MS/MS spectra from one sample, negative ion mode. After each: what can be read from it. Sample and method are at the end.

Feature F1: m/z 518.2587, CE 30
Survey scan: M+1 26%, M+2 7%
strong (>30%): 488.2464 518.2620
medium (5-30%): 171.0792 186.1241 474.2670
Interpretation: Likely formula C25H37N5O7 ([M-H]-, ion C25H36N5O7-). Observed at 261 s.

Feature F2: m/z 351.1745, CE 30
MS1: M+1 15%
strong (>30%): 130.0873 [C6H12NO2-]
medium (5-30%): 59.0137 [C2H3O2-] 119.0343 [C4H7O4-]
weak (<5%): 89.0239 [C3H5O3-] 100.0398 [C4H6NO2-]
Interpretation: Tentative composition C14H27N2O8-. Observed at 264 s.

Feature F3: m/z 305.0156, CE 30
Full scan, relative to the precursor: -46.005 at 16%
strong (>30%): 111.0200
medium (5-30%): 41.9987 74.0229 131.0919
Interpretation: Tentative composition C7H13O11S-. This ion alone may not settle the call. Much of the strong signal is not assigned to this ion. Observed at 266 s.

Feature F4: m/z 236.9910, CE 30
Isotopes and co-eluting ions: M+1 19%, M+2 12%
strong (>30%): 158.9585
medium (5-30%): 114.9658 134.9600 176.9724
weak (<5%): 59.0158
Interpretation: Likely inorganic or metal-containing ion. Observed at 266 s.

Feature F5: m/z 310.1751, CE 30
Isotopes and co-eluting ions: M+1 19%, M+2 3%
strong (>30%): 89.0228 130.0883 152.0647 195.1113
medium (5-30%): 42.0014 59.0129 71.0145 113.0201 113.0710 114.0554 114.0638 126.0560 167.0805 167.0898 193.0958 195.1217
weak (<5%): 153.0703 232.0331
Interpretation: Tentative composition C15H24N3O4-. Observed at 267 s.

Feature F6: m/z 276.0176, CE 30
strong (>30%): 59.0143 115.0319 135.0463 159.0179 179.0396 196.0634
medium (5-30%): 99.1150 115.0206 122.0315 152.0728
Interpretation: Ion formula C9H10NO7S-; adduct and structure open. This scan alone may not settle the call. Observed at 267 s.

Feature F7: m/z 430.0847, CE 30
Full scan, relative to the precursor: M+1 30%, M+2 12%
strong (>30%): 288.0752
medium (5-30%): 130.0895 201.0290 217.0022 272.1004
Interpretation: Tentative formulas, best first: C12H21N3O12P- (83% of fragment height). Observed at 268 s.

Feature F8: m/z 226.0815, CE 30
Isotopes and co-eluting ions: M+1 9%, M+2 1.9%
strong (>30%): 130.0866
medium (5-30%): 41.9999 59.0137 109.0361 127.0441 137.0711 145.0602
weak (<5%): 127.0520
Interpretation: Small ions: 59.0137 C2H3O2-. Tentative formulas, best first: C9H12N3O4- (58% of fragment height). Observed at 268 s.

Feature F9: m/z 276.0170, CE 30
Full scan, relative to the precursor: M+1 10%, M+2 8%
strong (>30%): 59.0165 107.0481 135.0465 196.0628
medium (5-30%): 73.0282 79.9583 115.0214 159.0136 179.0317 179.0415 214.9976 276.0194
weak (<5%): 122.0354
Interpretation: Tentative composition C9H10NO7S-. This scan alone may not settle the call. Observed at 269 s.

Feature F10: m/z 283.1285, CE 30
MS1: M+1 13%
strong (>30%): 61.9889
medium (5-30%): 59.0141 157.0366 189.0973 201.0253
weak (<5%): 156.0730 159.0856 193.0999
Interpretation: Small ions: 59.0141 C2H3O2-. Tentative formulas, best first: C13H19N2O5- (51% of fragment height). Observed at 269 s.

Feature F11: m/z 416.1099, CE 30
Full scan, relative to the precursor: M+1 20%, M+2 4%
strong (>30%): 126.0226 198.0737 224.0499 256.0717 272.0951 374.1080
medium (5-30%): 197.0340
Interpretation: Tentative formulas, best first: C20H22N3O3S2- (87% of fragment height). If right, neutral C20H23N3O3S2, [M-H]-. If C20H22N3O3S2-: assigned ions: 256.0717 C13H10N3O3-, 126.0226 C2H8NO3S-. Observed at 270 s.

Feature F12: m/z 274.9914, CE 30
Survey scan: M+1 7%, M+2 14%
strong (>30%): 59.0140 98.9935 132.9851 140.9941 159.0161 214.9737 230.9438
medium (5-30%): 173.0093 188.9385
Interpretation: Likely inorganic or metal-containing ion. This scan alone may not settle the call. Observed at 270 s.

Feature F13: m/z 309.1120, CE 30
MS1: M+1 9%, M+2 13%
strong (>30%): 61.9895 146.0841 [C9H10N2-•] 217.1181 [C9H17N2O4- (C2H4O2S lost)]
medium (5-30%): 87.0531 126.0008 [C5H4NOS-]
weak (<5%): 59.0143 [C2H3O2-]
Interpretation: Ion formula C11H21N2O6S-; adduct and structure open. Class: Carboxylic acids and derivatives. This scan alone may not settle the call. Observed at 271 s.

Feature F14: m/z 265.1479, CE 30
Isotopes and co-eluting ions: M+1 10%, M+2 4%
strong (>30%): 96.9605 [HO4S-]
medium (5-30%): 59.0141 [C2H3O2-] 72.9929 [C2HO3-] 265.1492 [precursor]
Interpretation: Likely formula C12H26O4S ([M-H]-, ion C12H25O4S-). Class: Organic sulfuric acids and derivatives. Observed at 273 s.
Structure candidates for C12H26O4S [M-H]-, most likely first: 0.30 Dodecyl sulfate, CCCCCCCCCCCCOS(=O)(=O)O; 0.70 something else

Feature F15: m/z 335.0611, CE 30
strong (>30%): 99.0063 112.9882 [C4HO4-] 175.0252 [C6H7O6-] 274.9395
Interpretation: Tentative composition C12H15O11-. This scan alone may not settle the call. Observed at 273 s.

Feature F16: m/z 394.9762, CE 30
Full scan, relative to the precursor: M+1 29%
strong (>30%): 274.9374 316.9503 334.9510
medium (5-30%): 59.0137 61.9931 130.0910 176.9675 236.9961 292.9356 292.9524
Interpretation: Likely inorganic or metal-containing ion. This scan alone may not settle the call. Observed at 274 s.

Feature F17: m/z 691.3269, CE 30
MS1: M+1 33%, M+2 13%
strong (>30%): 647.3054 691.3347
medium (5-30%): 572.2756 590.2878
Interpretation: Tentative formulas, best first: C40H51O8S- (100% of fragment height). Observed at 275 s.

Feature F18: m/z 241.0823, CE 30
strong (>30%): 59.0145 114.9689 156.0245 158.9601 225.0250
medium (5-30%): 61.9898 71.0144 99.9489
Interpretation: Small ions: 71.0144 C3H3O2-, 59.0145 C2H3O2-. The spectrum may be mixed. Observed at 280 s.

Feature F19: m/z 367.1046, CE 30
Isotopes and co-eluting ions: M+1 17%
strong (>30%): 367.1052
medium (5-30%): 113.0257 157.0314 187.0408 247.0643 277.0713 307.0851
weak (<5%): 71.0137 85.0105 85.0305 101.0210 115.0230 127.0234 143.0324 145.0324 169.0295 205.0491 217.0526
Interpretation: Precursor loses C2H4O2 to 307.0851, C6H12O6 to 187.0408. Small ions: 71.0137 C3H3O2-. Observed at 283 s.

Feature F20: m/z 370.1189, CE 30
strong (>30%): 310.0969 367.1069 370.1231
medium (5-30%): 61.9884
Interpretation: Tentative composition C17H21O9-. What was isolated is the M+1 isotope of that ion. Observed at 283 s.

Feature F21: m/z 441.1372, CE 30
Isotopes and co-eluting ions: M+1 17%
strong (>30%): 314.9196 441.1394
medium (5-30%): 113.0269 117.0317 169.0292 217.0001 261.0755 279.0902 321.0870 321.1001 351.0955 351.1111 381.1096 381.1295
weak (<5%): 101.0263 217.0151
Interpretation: Ion formula C20H25O11-; adduct and structure open. This scan alone may not settle the call. Observed at 287 s.

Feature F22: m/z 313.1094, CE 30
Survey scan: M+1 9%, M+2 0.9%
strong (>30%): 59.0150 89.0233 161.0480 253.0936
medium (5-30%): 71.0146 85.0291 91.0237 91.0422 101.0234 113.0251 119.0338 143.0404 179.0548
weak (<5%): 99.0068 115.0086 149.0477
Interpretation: Small ions: 113.0251 C5H5O3-, 101.0234 C4H5O3-, 89.0233 C3H5O3-, 85.0291 C4H5O2-, 71.0146 C3H3O2-. Observed at 288 s.

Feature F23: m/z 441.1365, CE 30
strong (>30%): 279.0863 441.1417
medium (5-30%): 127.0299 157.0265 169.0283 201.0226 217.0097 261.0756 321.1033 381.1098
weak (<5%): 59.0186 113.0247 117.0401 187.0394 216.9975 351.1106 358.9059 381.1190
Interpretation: Tentative composition C20H25O11-. This scan alone may not settle the call. Observed at 288 s.

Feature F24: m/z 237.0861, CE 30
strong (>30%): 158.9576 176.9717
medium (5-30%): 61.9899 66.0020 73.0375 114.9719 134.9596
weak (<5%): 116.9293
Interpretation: Tentative composition C11H13N2O4-. Much of the strong signal is not assigned to this ion. The spectrum may be mixed. Observed at 289 s.

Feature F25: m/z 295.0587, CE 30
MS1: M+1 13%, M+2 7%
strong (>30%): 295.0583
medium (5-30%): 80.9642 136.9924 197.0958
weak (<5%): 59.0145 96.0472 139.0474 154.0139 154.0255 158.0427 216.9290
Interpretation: Small ions: 59.0145 C2H3O2-. Observed at 289 s.

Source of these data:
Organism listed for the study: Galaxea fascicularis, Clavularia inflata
Mass spectrometer: ABI Sciex 6600 TripleTOF
Sample metadata: treatment: heat stress (33 °C); method: HILIC, negative mode; material: whole coral holobiont; time: 72 h; chromatography: HILIC; ACQUITY UPLC BEH Amide (100 x 2.1mm,1.7um)
Dataset: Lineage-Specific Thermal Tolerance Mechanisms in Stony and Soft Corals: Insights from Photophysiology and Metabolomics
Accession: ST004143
